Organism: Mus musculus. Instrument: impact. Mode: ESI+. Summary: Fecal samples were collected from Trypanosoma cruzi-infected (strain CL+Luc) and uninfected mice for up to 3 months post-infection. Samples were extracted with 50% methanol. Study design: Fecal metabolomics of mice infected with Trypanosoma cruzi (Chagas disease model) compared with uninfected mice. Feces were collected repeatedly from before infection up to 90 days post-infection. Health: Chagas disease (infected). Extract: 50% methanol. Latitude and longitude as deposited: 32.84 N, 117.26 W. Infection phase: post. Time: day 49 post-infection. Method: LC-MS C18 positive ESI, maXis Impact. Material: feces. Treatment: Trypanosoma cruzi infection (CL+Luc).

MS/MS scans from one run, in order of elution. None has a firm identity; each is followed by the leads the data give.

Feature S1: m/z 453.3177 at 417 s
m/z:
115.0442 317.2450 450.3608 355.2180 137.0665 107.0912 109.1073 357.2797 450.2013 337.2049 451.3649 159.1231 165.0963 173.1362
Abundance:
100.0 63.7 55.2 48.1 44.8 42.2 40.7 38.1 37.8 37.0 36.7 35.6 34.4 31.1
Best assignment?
Ion formula probably C24H46NaO6+. A better scan would help confirm this.

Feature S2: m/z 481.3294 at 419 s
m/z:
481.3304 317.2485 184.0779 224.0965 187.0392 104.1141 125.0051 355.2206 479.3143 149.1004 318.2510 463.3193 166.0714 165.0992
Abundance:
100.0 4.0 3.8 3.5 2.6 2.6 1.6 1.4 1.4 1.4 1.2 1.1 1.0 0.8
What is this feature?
Precursor loses H2O to 463.3193.

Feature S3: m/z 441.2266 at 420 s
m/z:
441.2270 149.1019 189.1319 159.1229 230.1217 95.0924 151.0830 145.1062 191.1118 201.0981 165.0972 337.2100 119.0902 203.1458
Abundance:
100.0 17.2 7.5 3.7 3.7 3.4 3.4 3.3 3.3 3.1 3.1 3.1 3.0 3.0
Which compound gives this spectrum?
Composition C24H34NaO6+; not identified further. A better scan would help confirm this.

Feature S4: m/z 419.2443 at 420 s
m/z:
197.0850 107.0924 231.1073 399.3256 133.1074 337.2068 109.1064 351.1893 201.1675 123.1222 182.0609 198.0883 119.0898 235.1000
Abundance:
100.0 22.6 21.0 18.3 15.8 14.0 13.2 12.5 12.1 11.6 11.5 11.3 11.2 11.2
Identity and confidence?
Ion formula probably C24H35O6+. A better scan would help confirm this. Much of the strong signal is not assigned to this ion.

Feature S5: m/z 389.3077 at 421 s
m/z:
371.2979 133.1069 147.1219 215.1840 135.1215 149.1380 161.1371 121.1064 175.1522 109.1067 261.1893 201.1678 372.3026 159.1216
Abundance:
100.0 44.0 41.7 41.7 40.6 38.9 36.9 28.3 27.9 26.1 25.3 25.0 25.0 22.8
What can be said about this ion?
Composition C25H41O3+; not identified further. A better scan would help confirm this. Much of the strong signal is not assigned to this ion.

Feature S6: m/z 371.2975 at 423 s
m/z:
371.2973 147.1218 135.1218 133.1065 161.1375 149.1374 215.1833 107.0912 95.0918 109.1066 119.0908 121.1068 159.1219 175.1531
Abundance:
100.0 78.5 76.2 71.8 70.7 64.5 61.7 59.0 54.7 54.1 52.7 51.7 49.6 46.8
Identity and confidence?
Ion formula probably C25H39O2+. A better scan would help confirm this. Much of the strong signal is not assigned to this ion.

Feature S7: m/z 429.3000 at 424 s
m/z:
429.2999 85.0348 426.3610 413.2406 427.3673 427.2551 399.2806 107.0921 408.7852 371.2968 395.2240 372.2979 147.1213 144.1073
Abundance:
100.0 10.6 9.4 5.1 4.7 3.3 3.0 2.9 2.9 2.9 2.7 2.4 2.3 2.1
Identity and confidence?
Ion formula probably C25H42NaO4+. A better scan would help confirm this.

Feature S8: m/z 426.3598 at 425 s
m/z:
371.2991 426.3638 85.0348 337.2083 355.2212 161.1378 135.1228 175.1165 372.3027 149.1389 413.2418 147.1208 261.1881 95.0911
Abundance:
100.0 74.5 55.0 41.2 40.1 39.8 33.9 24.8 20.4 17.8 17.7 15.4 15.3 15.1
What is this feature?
Composition C25H48NO4+; not identified further. A better scan would help confirm this. Much of the strong signal is not assigned to this ion.

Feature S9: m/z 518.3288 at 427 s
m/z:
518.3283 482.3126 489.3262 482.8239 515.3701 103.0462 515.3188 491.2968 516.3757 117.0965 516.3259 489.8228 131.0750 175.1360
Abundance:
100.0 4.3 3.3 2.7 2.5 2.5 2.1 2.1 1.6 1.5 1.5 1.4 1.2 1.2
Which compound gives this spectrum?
Ion formula probably C26H49NO7P+. A better scan would help confirm this.

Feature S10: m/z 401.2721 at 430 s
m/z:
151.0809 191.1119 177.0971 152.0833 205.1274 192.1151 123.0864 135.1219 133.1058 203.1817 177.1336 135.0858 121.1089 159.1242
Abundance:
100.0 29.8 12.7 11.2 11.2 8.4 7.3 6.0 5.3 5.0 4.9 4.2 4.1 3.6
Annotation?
Ion formula probably C23H38NaO4+. This ion alone may not settle the call. Much of the strong signal is not assigned to this ion.

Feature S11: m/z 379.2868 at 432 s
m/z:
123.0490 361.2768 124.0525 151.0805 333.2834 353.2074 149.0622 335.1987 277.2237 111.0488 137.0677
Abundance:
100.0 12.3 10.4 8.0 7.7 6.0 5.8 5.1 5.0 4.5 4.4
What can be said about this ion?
Ion C23H39O4+, likely [M+H]+ of C23H38O4; structure open. Much of the strong signal is not assigned to this ion.

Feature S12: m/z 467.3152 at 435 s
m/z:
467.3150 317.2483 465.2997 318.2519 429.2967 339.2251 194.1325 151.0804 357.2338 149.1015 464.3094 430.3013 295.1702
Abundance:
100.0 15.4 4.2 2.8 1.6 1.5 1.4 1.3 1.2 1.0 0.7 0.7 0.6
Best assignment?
Ion formula probably C28H44NaO4+. A better scan would help confirm this.
Peak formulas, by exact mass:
  467.3150 C28H44NaO4+ (precursor)
  429.2967 C25H42NaO4+ loss of C3H2
  295.1702 C18H24NaO2+

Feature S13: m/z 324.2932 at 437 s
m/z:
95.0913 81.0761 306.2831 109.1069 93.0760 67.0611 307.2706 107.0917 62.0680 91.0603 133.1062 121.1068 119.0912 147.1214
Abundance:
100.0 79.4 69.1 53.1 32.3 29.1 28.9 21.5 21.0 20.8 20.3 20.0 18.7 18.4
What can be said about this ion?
Ion formula probably C20H38NO2+. A better scan would help confirm this. Much of the strong signal is not assigned to this ion.

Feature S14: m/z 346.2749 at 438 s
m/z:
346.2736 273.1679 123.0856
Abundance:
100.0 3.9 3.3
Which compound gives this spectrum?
Ion formula probably C22H36NO2+. A better scan would help confirm this.

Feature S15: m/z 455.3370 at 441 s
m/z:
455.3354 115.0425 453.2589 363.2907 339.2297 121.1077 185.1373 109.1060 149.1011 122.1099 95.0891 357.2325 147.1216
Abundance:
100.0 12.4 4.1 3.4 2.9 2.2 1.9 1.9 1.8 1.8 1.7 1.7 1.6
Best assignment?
Ion formula probably C24H48NaO6+. A better scan would help confirm this.
